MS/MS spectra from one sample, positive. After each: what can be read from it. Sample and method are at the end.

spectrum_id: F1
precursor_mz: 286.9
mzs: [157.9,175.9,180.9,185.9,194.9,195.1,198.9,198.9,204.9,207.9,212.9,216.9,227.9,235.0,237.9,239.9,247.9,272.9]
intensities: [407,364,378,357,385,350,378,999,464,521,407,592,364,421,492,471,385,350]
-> Reads as inorganic or metal-containing ion. Retention 145 s.

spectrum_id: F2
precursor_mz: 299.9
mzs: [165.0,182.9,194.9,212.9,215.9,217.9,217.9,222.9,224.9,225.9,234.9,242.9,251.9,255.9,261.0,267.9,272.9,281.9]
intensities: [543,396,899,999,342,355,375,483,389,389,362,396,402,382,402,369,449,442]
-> Reads as inorganic or metal-containing ion. Retention 84 s.

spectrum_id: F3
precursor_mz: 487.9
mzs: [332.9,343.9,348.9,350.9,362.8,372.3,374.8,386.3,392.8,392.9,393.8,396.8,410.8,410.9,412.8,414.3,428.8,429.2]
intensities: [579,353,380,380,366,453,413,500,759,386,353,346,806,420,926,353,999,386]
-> Reads as inorganic or metal-containing ion. Retention 119 s.

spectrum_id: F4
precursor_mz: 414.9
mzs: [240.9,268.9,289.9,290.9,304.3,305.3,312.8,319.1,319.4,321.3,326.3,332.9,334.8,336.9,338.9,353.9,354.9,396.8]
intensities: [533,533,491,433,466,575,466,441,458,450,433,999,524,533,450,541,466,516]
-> Reads as inorganic or metal-containing ion. Retention 807 s.

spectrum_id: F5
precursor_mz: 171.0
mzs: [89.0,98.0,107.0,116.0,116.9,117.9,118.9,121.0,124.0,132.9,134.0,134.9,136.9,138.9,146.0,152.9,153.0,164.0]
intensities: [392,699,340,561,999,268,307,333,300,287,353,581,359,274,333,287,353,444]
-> Reads as inorganic or metal-containing ion. Retention 154 s.

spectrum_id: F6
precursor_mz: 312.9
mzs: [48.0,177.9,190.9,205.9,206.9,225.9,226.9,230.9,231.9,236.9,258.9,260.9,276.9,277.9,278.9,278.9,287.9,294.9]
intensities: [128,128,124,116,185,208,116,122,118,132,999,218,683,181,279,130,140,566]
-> Reads as inorganic or metal-containing ion. Retention 90 s.

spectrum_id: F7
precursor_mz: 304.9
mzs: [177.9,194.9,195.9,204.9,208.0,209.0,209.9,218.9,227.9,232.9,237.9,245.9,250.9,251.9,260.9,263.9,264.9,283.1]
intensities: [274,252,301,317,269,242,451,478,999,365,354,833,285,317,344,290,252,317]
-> Reads as inorganic or metal-containing ion. Retention 86 s.

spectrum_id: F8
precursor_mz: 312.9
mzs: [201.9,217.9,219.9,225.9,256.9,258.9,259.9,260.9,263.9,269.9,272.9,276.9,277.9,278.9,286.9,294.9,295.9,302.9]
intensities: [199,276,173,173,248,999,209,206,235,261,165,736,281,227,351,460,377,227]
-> Reads as inorganic or metal-containing ion. Retention 95 s.

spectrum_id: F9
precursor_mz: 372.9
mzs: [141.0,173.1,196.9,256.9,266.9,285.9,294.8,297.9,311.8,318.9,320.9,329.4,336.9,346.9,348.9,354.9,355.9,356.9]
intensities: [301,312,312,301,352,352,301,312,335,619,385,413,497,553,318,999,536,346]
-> Reads as inorganic or metal-containing ion. Retention 69 s.

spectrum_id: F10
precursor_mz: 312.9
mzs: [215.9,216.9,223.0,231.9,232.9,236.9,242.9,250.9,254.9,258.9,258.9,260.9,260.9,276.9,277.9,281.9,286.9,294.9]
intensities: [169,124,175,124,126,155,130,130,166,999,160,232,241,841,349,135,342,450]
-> Reads as inorganic or metal-containing ion. Retention 72 s.

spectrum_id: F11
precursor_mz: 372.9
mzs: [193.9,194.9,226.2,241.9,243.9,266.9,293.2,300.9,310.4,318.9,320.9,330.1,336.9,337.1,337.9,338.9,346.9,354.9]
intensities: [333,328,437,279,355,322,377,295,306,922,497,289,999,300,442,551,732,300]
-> Reads as inorganic or metal-containing ion. Retention 167 s.

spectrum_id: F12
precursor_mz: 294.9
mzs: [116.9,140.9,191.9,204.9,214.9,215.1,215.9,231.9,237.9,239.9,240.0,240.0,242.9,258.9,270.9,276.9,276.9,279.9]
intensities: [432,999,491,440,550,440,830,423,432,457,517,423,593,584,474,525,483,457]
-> Reads as inorganic or metal-containing ion. Retention 217 s.

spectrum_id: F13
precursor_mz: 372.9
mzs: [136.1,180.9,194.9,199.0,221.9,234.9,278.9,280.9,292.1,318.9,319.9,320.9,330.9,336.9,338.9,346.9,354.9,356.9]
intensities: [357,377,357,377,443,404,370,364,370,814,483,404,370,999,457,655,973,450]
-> Reads as inorganic or metal-containing ion. Retention 199 s.

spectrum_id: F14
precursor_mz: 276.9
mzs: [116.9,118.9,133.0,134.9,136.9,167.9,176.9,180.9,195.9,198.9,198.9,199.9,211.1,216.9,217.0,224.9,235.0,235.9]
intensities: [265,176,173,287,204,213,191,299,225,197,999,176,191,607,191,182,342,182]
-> Reads as inorganic or metal-containing ion. Retention 67 s.

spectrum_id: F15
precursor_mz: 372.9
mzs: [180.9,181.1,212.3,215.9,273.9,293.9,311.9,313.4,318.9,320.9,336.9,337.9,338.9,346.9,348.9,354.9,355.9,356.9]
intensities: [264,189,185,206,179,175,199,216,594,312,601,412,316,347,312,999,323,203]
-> Reads as inorganic or metal-containing ion. Retention 62 s.

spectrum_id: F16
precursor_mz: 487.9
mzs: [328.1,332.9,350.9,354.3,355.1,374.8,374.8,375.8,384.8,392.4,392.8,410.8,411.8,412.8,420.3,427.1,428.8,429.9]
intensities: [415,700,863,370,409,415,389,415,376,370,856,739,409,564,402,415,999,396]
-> Reads as inorganic or metal-containing ion. Retention 186 s.

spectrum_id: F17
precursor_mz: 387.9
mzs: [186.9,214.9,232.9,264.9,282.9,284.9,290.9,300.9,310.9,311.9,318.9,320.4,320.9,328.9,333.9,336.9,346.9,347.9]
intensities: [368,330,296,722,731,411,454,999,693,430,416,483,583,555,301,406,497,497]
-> Reads as inorganic or metal-containing ion. Retention 803 s.

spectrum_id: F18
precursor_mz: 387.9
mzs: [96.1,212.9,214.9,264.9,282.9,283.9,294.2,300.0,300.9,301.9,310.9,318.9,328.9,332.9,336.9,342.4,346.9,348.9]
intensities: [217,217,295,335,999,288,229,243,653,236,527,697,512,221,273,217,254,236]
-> Reads as inorganic or metal-containing ion. Retention 807 s.

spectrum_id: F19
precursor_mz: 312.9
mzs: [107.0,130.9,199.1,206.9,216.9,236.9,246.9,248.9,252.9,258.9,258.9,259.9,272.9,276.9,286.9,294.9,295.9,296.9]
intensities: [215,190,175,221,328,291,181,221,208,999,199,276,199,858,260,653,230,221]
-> Reads as inorganic or metal-containing ion. Retention 176 s.

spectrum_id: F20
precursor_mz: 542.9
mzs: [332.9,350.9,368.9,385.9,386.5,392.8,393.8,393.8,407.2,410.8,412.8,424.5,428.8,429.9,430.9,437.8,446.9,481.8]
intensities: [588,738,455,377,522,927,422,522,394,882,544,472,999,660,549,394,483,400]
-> Reads as inorganic or metal-containing ion. Retention 119 s.

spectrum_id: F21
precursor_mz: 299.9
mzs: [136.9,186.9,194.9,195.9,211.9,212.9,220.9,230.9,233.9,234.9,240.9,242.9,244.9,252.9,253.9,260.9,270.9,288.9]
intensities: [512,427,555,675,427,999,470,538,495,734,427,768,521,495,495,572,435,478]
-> Reads as inorganic or metal-containing ion. Retention 101 s.

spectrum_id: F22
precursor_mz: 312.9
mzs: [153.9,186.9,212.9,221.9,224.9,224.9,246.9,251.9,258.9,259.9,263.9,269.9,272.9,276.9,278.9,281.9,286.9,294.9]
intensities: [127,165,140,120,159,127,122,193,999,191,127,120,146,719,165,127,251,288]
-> Reads as inorganic or metal-containing ion. Retention 135 s.

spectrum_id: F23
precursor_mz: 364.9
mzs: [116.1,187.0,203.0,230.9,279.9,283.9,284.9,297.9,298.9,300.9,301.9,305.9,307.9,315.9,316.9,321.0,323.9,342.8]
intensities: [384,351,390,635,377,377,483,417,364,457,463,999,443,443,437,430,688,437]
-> Reads as inorganic or metal-containing ion. Retention 92 s.

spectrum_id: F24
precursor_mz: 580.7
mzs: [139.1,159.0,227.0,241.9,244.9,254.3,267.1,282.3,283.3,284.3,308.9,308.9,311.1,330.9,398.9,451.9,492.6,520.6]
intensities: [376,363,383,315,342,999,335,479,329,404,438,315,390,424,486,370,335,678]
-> Reads as inorganic or metal-containing ion. Retention 630 s.

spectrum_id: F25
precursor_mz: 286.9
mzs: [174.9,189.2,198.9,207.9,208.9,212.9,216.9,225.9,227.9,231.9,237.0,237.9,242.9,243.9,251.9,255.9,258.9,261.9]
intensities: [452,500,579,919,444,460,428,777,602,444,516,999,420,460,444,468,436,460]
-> Reads as inorganic or metal-containing ion. Retention 92 s.

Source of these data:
The study covers: Acropora yongei, Pocillopora damicornis, Bryopsis, Halimeda
Instrument: maXis
Sample: method: maXis instrument
Study: coral-algae laboratory interaction experiments
